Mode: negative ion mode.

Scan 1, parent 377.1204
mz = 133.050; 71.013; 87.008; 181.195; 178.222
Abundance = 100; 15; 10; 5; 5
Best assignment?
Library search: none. Tentative formulas, best first: C14H21N2O10- 0.29; C19H21O8- 0.11. Elutes at 1.7 min. CE 57.

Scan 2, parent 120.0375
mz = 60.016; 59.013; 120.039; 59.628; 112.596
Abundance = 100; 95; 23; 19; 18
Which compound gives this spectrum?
Ion formula C4H7O4-; adduct and structure open. What was isolated is the M+1 isotope of that ion. Elutes at 1.6 min. CE 57.

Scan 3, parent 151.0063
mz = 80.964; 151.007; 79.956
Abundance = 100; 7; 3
annotation = HO3S- (C4H6O lost); C4H7O4S- (precursor); -
What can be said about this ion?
Likely formula C4H8O4S ([M-H]-, ion C4H7O4S-). Elutes at 1.6 min. CE 57.
Structure candidates for C4H8O4S [M-H]-, most likely first: 3-oxobutane-1-sulfonic acid, CC(=O)CCS(=O)(=O)O 8% | 1-hydroxybut-2-ene-1-sulfonic acid, CC=CC(O)S(=O)(=O)O 3% | 1-hydroxy-2-methylprop-2-ene-1-sulfonic acid, C=C(C)C(O)S(=O)(=O)O 3% | something else 86%

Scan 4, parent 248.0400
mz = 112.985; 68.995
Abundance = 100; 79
annotation = C2F3O2- (C5H5N5 lost); CF3- (C6H5N5O2 lost)
Annotation?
Likely Adenine, Nc1nc[nH]c2ncnc1-2 (C5H5N5, [M+CF3COO]-). Another ion of the same compound would help confirm this. Elutes at 1.7 min. CE 57.

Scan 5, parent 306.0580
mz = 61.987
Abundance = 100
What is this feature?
Likely inorganic or metal-containing ion. Elutes at 1.7 min. CE 57.

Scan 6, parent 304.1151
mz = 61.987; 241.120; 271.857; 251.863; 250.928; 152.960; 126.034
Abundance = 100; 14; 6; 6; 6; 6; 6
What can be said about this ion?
Best ion formula, uncertain: C11H18N3O7-. A better scan would help confirm this. Elutes at 1.7 min. CE 57.

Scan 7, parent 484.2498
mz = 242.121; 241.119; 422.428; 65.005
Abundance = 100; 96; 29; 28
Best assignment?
Best ion formula, uncertain: C22H35N4O8-. What was isolated is the M+1 isotope of that ion. Elutes at 1.7 min. CE 57.

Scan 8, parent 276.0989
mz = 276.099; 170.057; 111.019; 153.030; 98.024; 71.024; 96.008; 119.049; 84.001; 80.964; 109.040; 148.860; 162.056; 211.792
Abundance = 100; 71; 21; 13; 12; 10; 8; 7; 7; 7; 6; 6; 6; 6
annotation = C13H14N3O4- (precursor); C6H8N3O3- (C7H6O lost); C4H3N2O2- (C9H11NO2 lost); C6H5N2O3- (C7H9NO lost); C4H4NO2- (C9H10N2O2 lost); C2H3N2O-; C4H2NO2- (C9H12N2O2 lost); C8H7O- (C5H7N3O3 lost); -; -; C5H5N2O- (C8H9NO3 lost); -; C9H8NO2- (C4H6N2O2 lost); -
What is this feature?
Likely formula C13H15N3O4 ([M-H]-, ion C13H14N3O4-). Class: Carboxylic acids and derivatives. Elutes at 1.7 min. CE 57.
Structure candidates for C13H15N3O4 [M-H]-, most likely first: NC(=O)CC1NC(=O)C(Cc2ccc(O)cc2)NC1=O (in silico) 18% | O=C1CNC(=O)C(Cc2ccc(O)cc2)NC(=O)CN1 (in silico) 3% | something else 79%

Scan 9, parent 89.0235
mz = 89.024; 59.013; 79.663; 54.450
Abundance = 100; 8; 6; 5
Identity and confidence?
Best ion formula, uncertain: C3H5O3-. May be an in-source fragment. Elutes at 1.6 min. CE 57.

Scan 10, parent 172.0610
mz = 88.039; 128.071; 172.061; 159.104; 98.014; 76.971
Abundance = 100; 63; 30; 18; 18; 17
annotation = C3H6NO2- (C4H4O2 lost); C6H10NO2- (CO2 lost); C7H10NO4- (precursor); -; -; -
Annotation?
Likely formula C7H11NO4 ([M-H]-, ion C7H10NO4-). Elutes at 1.6 min. CE 57.

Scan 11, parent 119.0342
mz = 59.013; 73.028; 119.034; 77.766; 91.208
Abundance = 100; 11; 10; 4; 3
annotation = C2H3O2- (C2H4O2 lost); C3H5O2- (CH2O2 lost); C4H7O4- (precursor); -; -
Best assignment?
Ion formula C4H7O4-; adduct and structure open. A better scan would help confirm this. Elutes at 1.6 min. CE 57.

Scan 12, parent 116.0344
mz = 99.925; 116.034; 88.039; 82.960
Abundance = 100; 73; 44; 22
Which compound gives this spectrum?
Ion formula C4H6NO3-; adduct and structure open. A better scan would help confirm this. Elutes at 1.7 min. CE 57.

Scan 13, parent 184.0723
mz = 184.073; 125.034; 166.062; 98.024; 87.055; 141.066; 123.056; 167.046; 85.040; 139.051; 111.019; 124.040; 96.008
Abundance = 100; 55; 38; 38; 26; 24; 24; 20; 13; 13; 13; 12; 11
annotation = C7H10N3O3- (precursor); C5H5N2O2- (C2H5NO lost); C7H8N3O2- (H2O lost); C4H4NO2- (C3H6N2O lost); C3H7N2O- (C4H3NO2 lost); C6H9N2O2- (HNCO lost); C6H7N2O- (CH3NO2 lost); C7H7N2O3- (NH3 lost); C3H5N2O- (C4H5NO2 lost); C6H7N2O2- (CH3NO lost); C4H3N2O2- (C3H7NO lost); C6H6NO2- (CH4N2O lost); C4H2NO2- (C3H8N2O lost)
Which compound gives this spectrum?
Tentatively 2-(5-methyl-3,6-dioxopiperazin-2-yl)acetamide, CC1NC(=O)C(CC(N)=O)NC1=O or a related isomer (C7H11N3O3, [M-H]-). Class: Carboxylic acids and derivatives. Elutes at 1.7 min. CE 57.
Structure candidates for C7H11N3O3 [M-H]-, most likely first: 2-(5-methyl-3,6-dioxopiperazin-2-yl)acetamide, CC1NC(=O)C(CC(N)=O)NC1=O 68% | something else 32%

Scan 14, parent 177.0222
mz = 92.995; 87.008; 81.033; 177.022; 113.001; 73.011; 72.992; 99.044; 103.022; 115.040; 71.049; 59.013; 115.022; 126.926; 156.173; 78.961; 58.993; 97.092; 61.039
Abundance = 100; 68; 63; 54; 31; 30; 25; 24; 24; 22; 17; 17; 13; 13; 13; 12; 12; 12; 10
annotation = -; C3H3O3- (C3H6OS lost); C5H5O- (CH4O3S lost); C6H9O4S- (precursor); -; C3H5S- (C3H4O4 lost); C2HO3- (C4H8OS lost); C5H7O2- (CH2O2S lost); C4H7OS- (C2H2O3 lost); C5H7O3- (CH2OS lost); C4H7O- (C2H2O3S lost); C2H3O2- (C4H6O2S lost); C5H7OS- (CH2O3 lost); -; -; -; -; -; -
Best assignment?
Best ion formula, uncertain: C6H9O4S-. Elutes at 1.6 min. CE 57.

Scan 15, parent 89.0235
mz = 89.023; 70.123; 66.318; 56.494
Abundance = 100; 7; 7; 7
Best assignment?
Ion formula C3H5O3-; adduct and structure open. A better scan would help confirm this. Elutes at 1.7 min. CE 57.

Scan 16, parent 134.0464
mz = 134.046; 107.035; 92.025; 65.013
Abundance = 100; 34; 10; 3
annotation = C5H4N5- (precursor); C4H3N4- (HCN lost); C4H2N3- (CH2N2 lost); C3HN2- (C2H3N3 lost)
What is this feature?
Tentatively Adenine, Nc1nc[nH]c2ncnc1-2 (C5H5N5, [M-H]-). A better scan would help confirm this. Elutes at 1.6 min. CE 57.
Structure candidates for C5H5N5 [M-H]-, most likely first: Adenine, Nc1nc[nH]c2ncnc1-2 61% | something else 39%

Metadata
Acquired on: Thermo Q Exactive HF hybrid Orbitrap
Run details: material: bacterial growth medium; treatment: Atropine; run type: medium control; dose: 20 µM; medium: Brain Heart Infusion; sample source: bacterial growth media
Data set: Bioaccumulation and degradation of drugs in stool-derived communities
